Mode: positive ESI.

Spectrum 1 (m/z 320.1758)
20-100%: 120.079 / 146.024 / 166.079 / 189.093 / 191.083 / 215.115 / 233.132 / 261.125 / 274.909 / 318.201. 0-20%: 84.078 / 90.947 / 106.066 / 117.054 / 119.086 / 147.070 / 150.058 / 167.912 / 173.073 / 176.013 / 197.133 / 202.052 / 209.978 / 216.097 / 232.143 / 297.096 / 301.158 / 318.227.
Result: Small ions: 119.086 C9H11+, 117.054 C5H9O3+. No confident formula. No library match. Eluted at 58 s.

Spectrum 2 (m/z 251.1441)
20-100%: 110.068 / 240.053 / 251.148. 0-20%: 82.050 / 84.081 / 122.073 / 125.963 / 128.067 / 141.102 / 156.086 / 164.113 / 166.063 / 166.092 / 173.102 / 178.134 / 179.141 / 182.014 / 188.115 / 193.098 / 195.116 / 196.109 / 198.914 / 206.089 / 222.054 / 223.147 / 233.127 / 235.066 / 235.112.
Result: Precursor loses CO to 223.147. Small ions: 84.081 C5H10N+. Commonly read as 84.081 (lysine or pipecolate immonium), though other structures fit. No confident formula. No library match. Eluted at 60 s.

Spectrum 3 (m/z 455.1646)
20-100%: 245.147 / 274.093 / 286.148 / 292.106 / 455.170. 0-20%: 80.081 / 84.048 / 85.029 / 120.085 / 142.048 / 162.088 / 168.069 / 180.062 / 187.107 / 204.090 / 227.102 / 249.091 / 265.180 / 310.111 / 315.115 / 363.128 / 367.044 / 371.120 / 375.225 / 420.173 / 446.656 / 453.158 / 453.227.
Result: Small ions: 85.029 C4H5O2+. No confident formula. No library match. Eluted at 67 s.

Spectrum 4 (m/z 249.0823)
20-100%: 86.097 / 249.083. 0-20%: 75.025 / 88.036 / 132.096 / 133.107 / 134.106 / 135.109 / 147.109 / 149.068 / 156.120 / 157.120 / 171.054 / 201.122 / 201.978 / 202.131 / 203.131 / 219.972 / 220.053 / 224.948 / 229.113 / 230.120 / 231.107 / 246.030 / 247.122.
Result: Tentative composition C10H14N2NaO4+. Another ion of the same compound would help confirm this. Eluted at 85 s.

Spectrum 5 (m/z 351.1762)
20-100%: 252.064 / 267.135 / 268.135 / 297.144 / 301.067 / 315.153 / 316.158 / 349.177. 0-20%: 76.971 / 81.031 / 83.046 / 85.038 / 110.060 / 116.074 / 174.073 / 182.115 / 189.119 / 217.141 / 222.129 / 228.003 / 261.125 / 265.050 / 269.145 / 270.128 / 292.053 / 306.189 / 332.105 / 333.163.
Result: Precursor loses H2O to 333.163, 2 H2O to 315.153, 3 H2O to 297.144. Small ions: 110.060 C6H8NO+, 85.038 C3H5N2O+. No confident formula. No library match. Eluted at 88 s.

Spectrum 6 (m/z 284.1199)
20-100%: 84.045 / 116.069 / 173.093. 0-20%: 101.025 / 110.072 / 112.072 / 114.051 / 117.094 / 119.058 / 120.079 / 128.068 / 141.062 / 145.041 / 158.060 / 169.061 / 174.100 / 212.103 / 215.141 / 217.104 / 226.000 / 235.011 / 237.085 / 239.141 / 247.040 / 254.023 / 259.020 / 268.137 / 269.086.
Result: Small ions: 116.069 C5H10NO2+, 84.045 C4H6NO+. Commonly read as 84.045 (glutamate or glutamine fragment), though other structures fit. No confident formula. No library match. Eluted at 91 s.

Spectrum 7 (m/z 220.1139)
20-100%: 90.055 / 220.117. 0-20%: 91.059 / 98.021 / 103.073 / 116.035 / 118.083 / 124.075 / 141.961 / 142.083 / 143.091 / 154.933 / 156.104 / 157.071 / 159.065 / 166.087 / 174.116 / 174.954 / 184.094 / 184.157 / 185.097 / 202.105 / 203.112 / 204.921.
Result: Precursor loses 2 H2O to 184.094. Small ions: 143.091 C5H11N4O+. No confident formula. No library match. Eluted at 92 s.

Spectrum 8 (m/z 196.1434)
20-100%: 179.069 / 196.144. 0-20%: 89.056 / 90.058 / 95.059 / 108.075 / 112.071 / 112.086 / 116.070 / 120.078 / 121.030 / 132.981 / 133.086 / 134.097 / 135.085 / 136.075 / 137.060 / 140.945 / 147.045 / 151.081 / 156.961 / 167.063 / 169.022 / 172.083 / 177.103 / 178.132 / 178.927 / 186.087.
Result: Composition C10H18N3O+; not identified further. This scan alone may not settle the call. Eluted at 117 s.

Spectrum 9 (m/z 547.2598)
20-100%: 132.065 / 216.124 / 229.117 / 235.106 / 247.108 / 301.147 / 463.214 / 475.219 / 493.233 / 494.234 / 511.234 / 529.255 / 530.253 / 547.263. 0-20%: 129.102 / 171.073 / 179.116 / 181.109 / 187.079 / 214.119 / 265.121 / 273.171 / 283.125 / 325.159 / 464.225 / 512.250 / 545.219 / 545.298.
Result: Precursor loses 2 H2O to 511.234. Small ions: 132.065 C5H10NO3+, 129.102 C6H13N2O+. No confident formula. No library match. Eluted at 122 s.

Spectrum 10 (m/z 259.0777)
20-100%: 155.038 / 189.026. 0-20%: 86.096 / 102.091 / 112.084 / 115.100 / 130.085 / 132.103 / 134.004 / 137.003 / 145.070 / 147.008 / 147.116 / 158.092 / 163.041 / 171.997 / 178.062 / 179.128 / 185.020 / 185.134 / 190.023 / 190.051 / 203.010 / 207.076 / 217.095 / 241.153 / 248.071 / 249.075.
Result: Tentative composition C8H15N6S2+. Confidence 0.58. Eluted at 123 s.
Ranked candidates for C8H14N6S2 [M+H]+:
- N=C(N)CCSCc1csc(N=C(N)N)n1: 39%
- not listed: 61%
Fragment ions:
- 189.026: C5H9N4S2+ loss of C3H6N2
- 155.038: C5H7N4S+
- 86.096: C5H12N+

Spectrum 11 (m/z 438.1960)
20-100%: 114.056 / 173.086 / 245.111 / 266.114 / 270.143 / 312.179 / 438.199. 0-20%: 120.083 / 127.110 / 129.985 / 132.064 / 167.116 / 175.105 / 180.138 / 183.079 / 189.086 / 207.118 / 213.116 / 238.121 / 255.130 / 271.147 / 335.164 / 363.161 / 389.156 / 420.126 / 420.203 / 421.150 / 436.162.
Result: C19H28N5O7+; most likely C19H27N5O7 as [M+H]+. No structure assigned. This scan alone may not settle the call. Confidence 0.74. Eluted at 130 s.
Ranked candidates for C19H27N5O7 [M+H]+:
- O=C(O)CNC(=O)C1CCCN1C(=O)C1CCCN1C(=O)CNC(=O)C1CCC(=O)N1 (in silico): 14%
- not listed: 86%
Fragment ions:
- 438.199: C19H28N5O7+ precursor
- 270.143: C12H20N3O4+
- 238.121: C16H16NO+
- 189.086: C7H13N2O4+
- 183.079: C13H11O+
- 180.138: C11H18NO+
- 167.116: C9H15N2O+
- 132.064: C5H10NO3+
- 114.056: C5H8NO2+

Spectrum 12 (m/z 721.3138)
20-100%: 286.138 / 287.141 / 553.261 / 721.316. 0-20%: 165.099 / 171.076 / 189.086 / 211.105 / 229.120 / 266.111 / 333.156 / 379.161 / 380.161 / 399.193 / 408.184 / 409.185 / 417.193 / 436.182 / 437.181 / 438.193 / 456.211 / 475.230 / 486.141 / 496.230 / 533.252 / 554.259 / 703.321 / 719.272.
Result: C31H45N8O12+; most likely C31H44N8O12 as [M+H]+. No structure assigned. Confidence 0.74. Eluted at 134 s.
Ranked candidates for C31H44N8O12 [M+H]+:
- O=C(O)CNC(=O)C1CC(O)CN1C(=O)C1CCCN1C(=O)CNC(=O)C1CC(O)CN1C(=O)C1CCCN1C(=O)CNC(=O)C1CCC(=O)N1 (in silico): 10%
- not listed: 90%
Fragment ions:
- 721.316: C31H45N8O12+ precursor
- 229.120: C15H17O2+
- 171.076: C7H11N2O3+

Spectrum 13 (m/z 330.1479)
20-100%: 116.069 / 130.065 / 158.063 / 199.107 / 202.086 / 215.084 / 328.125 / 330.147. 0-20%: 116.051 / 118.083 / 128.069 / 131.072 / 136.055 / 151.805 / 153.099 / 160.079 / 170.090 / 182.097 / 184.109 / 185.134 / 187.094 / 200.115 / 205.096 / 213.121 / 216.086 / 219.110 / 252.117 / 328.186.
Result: Small ions: 130.065 C9H8N+, 116.069 C5H10NO2+. Commonly read as 130.065 (indole methylene), though other structures fit. Tentative formulas, best first: C14H24N3O4S+ 0.15. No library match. Eluted at 134 s.

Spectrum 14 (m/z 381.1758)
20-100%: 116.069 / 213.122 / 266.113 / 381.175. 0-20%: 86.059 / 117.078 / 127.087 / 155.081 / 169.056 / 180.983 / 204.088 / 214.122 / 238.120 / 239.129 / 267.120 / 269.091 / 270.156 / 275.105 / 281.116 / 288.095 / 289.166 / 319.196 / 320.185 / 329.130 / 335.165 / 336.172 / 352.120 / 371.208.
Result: Tentative composition C17H25N4O6+. Confidence 0.55. Eluted at 135 s.
Ranked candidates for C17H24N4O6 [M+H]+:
- O=C1CCC(C(=O)NCC(=O)N2CCCC2C(=O)N2CCCC2C(=O)O)N1 (in silico): 11%
- not listed: 89%
Fragment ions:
- 381.175: C17H25N4O6+ precursor
- 289.166: C15H21N4O2+ loss of C2H4O4
- 288.095: C14H14N3O4+ loss of C3H11NO2
- 269.091: C15H13N2O3+
- 266.113: C12H16N3O4+
- 238.120: C16H16NO+
- 214.122: C14H16NO+
- 213.122: C10H17N2O3+
- 155.081: C7H11N2O2+
- 127.087: C6H11N2O+
- 116.069: C5H10NO2+
- 86.059: C4H8NO+

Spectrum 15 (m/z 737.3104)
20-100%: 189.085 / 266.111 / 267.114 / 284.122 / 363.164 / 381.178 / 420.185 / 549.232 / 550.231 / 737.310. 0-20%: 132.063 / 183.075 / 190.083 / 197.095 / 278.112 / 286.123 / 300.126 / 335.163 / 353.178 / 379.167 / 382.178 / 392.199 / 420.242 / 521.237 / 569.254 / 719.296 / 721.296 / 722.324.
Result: Precursor loses H2O to 719.296. Tentative formulas, best first: C35H49N2O15+ 0.29. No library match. Eluted at 137 s.

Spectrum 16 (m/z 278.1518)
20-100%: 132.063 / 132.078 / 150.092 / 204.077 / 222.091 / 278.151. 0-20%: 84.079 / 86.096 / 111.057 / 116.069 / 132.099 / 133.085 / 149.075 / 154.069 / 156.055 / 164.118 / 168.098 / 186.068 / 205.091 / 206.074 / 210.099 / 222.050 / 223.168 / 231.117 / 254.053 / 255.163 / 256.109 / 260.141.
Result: Precursor loses H2O to 260.141. Small ions: 150.092 C9H12NO+, 116.069 C5H10NO2+, 86.096 C5H12N+, 84.079 C5H10N+. Commonly read as 86.096 (leucine or isoleucine immonium), 84.079 (lysine or pipecolate immonium), though other structures fit. Tentative formulas, best first: C11H24N3O3S+ 0.35. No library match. Eluted at 139 s.

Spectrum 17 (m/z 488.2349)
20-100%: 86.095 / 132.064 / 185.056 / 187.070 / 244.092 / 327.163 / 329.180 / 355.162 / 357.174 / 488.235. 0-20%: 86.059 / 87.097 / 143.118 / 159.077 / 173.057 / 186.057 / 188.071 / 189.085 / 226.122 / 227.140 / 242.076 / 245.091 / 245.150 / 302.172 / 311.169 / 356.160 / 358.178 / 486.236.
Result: Small ions: 132.064 C5H10NO3+, 86.095 C5H12N+, 86.059 C4H8NO+. Commonly read as 86.095 (leucine or isoleucine immonium), though other structures fit. No confident formula. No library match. Eluted at 139 s.

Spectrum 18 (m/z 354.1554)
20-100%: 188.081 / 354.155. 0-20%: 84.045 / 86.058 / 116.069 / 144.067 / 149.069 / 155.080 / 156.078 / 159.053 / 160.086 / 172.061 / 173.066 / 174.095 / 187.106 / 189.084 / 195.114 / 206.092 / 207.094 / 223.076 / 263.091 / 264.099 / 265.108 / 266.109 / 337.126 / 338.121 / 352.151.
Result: C18H20N5O3+; most likely C18H19N5O3 as [M+H]+. No structure assigned. Confidence 0.74. Eluted at 142 s.
Ranked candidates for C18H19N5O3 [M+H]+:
- Cn1c(CN)nc2cc(C(=O)N(CCC(=O)O)c3ccccn3)ccc21: 39%
- not listed: 61%
Fragment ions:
- 337.126: C18H17N4O3+ loss of NH3
- 265.108: C15H13N4O+ loss of C3H7NO2
- 206.092: C10H12N3O2+
- 188.081: C10H10N3O+
- 172.061: C8H6N5+
- 160.086: C9H10N3+

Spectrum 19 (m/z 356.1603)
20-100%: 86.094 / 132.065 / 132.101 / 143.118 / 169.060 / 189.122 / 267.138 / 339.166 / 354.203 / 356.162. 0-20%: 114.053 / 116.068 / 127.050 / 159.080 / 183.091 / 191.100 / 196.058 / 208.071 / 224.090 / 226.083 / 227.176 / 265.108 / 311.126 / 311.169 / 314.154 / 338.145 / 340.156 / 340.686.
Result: Tentative formulas, best first: C19H22N3O4+ 0.17. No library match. Eluted at 146 s.

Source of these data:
Organism: Homo sapiens
Instrument: maXis
Preparation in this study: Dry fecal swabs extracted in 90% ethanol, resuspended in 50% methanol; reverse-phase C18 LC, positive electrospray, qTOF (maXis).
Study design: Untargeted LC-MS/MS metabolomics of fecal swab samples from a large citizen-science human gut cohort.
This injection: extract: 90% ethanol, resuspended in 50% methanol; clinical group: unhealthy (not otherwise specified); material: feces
Data set: AmericanGut3K dataset
MassIVE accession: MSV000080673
